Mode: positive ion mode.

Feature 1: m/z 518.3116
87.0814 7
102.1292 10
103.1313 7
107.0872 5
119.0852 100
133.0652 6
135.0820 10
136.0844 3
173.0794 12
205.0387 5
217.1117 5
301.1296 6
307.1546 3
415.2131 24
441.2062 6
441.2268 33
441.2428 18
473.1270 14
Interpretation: Low-mass fragments fit 107.0872 C8H11+, 102.1292 C6H16N+. No confident formula. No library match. Retention time: 6.0 min.

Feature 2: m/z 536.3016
73.0494 3
119.0870 5 C9H11+
122.0974 100 C8H12N+
147.0654 6 C6H11O4+
281.0518 37
326.9815 13
341.0169 5
409.3246 4
415.0329 12
503.1150 7
519.1241 3
536.3022 4 precursor
Interpretation: Best ion formula, uncertain: C30H43NNaO6+. This ion alone may not settle the call. Retention time: 6.0 min.

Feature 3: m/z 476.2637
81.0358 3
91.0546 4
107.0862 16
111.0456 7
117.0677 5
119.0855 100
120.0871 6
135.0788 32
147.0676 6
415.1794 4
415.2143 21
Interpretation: Low-mass fragments fit 111.0456 C6H7O2+, 107.0862 C8H11+. No confident formula. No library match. Retention time: 6.0 min.

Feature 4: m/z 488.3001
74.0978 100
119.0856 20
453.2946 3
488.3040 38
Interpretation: Low-mass fragments fit 74.0978 C4H12N+. Tentative formulas, best first: C21H47NO9P+ (score 0.20, explains 86%). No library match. Retention time: 6.0 min.

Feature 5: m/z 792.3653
69.0350 7 C4H5O+
83.0479 2 C5H7O+
155.0692 31 C8H11O3+
241.0959 11
241.1103 4
327.1514 25
499.2362 24 C21H39O13+
549.3079 6
792.3615 100 precursor
Interpretation: Best ion formula, uncertain: C36H58NO18+. A better scan would help confirm this. Retention time: 6.1 min.

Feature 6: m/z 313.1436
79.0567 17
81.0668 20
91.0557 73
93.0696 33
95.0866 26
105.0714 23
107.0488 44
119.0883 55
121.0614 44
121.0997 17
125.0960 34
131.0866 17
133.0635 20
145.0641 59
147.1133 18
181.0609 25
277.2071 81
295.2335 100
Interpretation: Best ion formula, uncertain: C19H21O4+. Retention time: 6.2 min.

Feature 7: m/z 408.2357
80.0488 10 C5H6N+
80.0583 14
105.0738 38
107.0515 64
121.0648 4 C8H9O+
133.0642 100 C9H9O+
145.0669 19
181.0851 52 C10H13O3+
362.2621 15
Interpretation: Best ion formula, uncertain: C22H34NO6+. This ion alone may not settle the call. Retention time: 6.2 min.

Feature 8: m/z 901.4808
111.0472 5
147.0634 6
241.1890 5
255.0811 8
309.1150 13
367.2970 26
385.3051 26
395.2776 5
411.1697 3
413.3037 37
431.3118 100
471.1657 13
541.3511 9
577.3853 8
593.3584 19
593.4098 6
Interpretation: Best ion formula, uncertain: C45H73O18+. Retention time: 6.3 min.

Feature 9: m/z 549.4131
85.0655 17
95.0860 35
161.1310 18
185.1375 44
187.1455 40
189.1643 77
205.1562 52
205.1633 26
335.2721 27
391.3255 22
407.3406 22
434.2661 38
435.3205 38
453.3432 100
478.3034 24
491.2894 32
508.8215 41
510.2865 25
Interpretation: Best ion formula, uncertain: C33H57O6+. A better scan would help confirm this. Much of the strong signal is not assigned to this ion. Retention time: 6.3 min.

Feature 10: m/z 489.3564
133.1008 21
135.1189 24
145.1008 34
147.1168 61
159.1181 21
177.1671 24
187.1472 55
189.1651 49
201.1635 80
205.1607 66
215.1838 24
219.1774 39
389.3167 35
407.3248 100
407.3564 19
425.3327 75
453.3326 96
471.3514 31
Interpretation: Likely formula C30H48O5 ([M+H]+, ion C30H49O5+). Retention time: 6.3 min.

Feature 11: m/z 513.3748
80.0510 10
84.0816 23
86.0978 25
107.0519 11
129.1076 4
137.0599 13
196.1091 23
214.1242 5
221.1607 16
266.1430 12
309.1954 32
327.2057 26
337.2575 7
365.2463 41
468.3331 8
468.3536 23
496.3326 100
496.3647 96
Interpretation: Mass differences fit CH3NO to 468.3536. Low-mass fragments fit 86.0978 C5H12N+, 84.0816 C5H10N+, 80.0510 C5H6N+. Commonly read as 86.0978 (leucine or isoleucine immonium), 84.0816 (lysine or pipecolate immonium), though other structures fit. No confident formula. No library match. Retention time: 6.3 min.

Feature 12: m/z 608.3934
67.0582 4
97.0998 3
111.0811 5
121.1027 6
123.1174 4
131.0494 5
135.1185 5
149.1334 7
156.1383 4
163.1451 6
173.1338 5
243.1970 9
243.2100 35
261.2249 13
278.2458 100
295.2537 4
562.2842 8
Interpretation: Low-mass fragments fit 149.1334 C11H17+, 135.1185 C10H15+, 121.1027 C9H13+. No confident formula. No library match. Retention time: 6.4 min.

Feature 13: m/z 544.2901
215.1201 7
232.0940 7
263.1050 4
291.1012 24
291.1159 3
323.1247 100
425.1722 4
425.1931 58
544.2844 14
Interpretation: Likely formula C30H38O8 ([M+NH4]+, ion C30H42NO8+). Retention time: 6.4 min.

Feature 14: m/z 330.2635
67.0556 21 C5H7+
79.0550 22 C6H7+
81.0706 27 C6H9+
91.0541 43 C7H7+
105.0701 100 C8H9+
107.0489 76 C7H7O+
119.0844 21 C9H11+
121.0634 40
131.0488 22 C9H7O+ (C9H29NO3 lost)
131.0854 18 C10H11+ (C8H25NO4 lost)
133.0643 100 C9H9O+ (C9H27NO3 lost)
139.1092 19
145.0670 18
159.0802 25 C11H11O+ (C7H25NO3 lost)
163.0750 74 C10H11O2+ (C8H25NO2 lost)
189.0900 36
277.2148 18 C18H29O2+ (2 H2O + NH3 lost)
295.2226 25
Interpretation: Best ion formula, uncertain: C18H36NO4+. Retention time: 6.4 min.

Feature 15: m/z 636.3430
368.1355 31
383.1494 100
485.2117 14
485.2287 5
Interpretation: Tentative formulas, best first: C30H56NO9P2+ (score 0.09, explains 100%). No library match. Retention time: 6.5 min.

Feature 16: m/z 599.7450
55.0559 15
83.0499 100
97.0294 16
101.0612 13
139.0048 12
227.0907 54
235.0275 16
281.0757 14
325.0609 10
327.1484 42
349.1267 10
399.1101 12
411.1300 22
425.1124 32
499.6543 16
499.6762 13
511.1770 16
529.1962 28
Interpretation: Low-mass fragments fit 101.0612 C5H9O2+, 55.0559 C4H7+. No confident formula. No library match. Retention time: 6.5 min.

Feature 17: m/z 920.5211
83.0521 3
147.0684 6
237.0738 4
271.2120 5
273.0996 9 C12H17O7+
289.2194 14 C19H29O2+
309.1199 17 C12H21O9+
415.3127 6
415.3268 19
433.3307 100 C27H45O4+
577.3886 4
579.3809 50 C29H55O11+
595.3608 7
595.3833 10 C33H55O9+
599.7032 7
741.4263 10
855.3058 5
Interpretation: Likely formula C45H74O18 ([M+NH4]+, ion C45H78NO18+). Retention time: 6.5 min.

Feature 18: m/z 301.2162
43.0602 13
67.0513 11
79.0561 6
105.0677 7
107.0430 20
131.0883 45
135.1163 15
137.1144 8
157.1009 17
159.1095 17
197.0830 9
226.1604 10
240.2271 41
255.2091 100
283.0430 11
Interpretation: Likely formula C20H28O2 ([M+H]+, ion C20H29O2+). Retention time: 6.5 min.

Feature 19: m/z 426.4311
55.0619 1
69.0715 7 C5H9+
77.0409 3
81.0697 3 C6H9+
83.0873 3 C6H11+
95.0868 13 C7H11+
100.1132 4 C6H14N+
109.1034 4
111.1154 3
132.1383 17 C7H18NO+
133.0631 5
133.1004 3 C10H13+
426.4307 100 precursor
Interpretation: Best ion formula, uncertain: C27H56NO2+. Retention time: 6.5 min.

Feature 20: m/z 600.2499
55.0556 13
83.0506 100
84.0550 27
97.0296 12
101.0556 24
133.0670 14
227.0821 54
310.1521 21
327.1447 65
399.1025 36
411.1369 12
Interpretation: Low-mass fragments fit 83.0506 C5H7O+, 55.0556 C4H7+. No confident formula. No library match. Retention time: 6.5 min.

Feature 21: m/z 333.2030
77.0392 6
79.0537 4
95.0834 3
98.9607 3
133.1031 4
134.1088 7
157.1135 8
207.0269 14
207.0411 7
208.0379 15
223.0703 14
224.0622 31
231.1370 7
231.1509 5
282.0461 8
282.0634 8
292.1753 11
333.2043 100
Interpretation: Ion formula C18H30NaO4+; adduct and structure open. This ion alone may not settle the call. Retention time: 6.6 min.

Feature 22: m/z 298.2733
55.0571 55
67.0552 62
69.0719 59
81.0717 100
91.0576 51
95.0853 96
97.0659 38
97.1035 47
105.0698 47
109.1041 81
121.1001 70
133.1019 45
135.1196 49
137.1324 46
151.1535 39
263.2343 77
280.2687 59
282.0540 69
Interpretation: Ion formula C18H36NO2+; adduct and structure open. A better scan would help confirm this. Much of the strong signal is not assigned to this ion. Retention time: 6.6 min.

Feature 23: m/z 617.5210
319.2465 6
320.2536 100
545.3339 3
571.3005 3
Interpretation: Best ion formula, uncertain: C36H70N2NaO4+. Retention time: 6.7 min.

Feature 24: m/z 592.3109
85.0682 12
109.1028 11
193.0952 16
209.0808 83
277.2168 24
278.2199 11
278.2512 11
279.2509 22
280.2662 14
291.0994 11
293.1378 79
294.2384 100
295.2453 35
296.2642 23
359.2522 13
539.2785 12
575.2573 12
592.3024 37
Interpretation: Low-mass fragments fit 109.1028 C8H13+. No confident formula. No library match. Retention time: 6.7 min.

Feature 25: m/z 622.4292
147.1206 6
149.1310 8
189.1611 13
189.1718 16
201.1654 9 C15H21+
203.1810 20 C15H23+
215.1246 7
215.1759 12
219.1749 8 C15H23O+
247.1681 12 C16H23O2+
280.2625 6 C18H34NO+
294.2417 7 C18H32NO2+
391.3275 8
397.3122 10 C27H41O2+
409.3490 18 C29H45O+
425.3192 8
437.3371 85
455.3554 100 C30H47O3+ (C5H13NO5 lost)
Interpretation: Best ion formula, uncertain: C35H60NO8+. Retention time: 6.7 min.

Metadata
Source given for the study: unidentified soil organisms
Mass spectrometer: TripleTOF 5600
Study design: Untargeted metabolomics of soil samples was used to study how soil metabolites change under different nitrogen deposition conditions.
Sample: method: positive mode, TripleTOF 5600; material: soil
Data set: Nitrogen deposition soil samples
MassIVE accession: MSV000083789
